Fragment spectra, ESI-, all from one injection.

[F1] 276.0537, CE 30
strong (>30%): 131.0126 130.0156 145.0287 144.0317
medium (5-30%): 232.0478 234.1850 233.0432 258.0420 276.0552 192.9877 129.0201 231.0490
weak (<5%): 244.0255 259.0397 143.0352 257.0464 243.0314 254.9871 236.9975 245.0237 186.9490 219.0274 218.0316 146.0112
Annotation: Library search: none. Ranked ion formulas (unconfirmed): C13H11ClN3O2- 0.37; C12H11N3O3P- 0.15. RT = 963 s

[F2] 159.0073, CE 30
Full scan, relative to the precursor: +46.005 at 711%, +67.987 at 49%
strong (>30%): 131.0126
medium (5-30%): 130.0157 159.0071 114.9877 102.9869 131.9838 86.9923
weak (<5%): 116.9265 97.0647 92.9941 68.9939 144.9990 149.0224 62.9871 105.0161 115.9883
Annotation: Likely formula C9H4O3 ([M-H]-, ion C9H3O3-). (p = 0.84). RT = 964 s

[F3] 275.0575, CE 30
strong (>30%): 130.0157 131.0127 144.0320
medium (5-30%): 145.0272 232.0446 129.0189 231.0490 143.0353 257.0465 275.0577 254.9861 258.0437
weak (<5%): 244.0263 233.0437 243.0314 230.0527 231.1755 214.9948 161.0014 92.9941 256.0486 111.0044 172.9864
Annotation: Probably not a sample metabolite as such: nickel adduct ion, NiC12H15N3O-. (p = 0.51). RT = 964 s

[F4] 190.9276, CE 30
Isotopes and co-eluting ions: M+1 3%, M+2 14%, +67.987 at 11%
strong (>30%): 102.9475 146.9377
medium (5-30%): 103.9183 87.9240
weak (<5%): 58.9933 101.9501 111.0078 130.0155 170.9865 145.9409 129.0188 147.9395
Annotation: Reads as inorganic or metal-containing ion. (p = 0.80). RT = 964 s

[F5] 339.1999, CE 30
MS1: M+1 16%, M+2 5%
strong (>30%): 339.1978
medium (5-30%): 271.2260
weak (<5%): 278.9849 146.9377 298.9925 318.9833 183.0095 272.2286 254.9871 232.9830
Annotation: Best ion formula, uncertain: C19H31O3S-. The call may need more than this one scan. RT = 967 s

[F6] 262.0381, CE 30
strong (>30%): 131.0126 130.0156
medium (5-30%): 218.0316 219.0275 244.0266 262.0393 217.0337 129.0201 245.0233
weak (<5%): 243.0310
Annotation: Reads as metal adduct ion. (p = 0.60). RT = 969 s

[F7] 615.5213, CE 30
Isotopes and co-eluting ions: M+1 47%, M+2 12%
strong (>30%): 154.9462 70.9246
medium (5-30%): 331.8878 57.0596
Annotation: Reads as inorganic or metal-containing ion. (p = 0.65). RT = 970 s

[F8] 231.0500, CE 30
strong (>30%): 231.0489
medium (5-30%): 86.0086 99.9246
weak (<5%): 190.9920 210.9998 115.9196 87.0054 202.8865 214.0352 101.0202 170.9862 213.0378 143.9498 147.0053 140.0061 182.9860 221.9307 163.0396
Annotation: Reads as inorganic or metal-containing ion. A better scan would help confirm this. (p = 0.78). RT = 970 s

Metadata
Species: Homo sapiens
Instrument: Agilent 6545 QTOF
Study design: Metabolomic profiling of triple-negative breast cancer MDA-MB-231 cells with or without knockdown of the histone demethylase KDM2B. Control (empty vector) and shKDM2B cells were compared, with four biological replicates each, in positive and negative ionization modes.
Strain: MDA-MB-231
Extract: 80% methanol
Material: breast cancer cells
Genotype: control (empty vector)
Run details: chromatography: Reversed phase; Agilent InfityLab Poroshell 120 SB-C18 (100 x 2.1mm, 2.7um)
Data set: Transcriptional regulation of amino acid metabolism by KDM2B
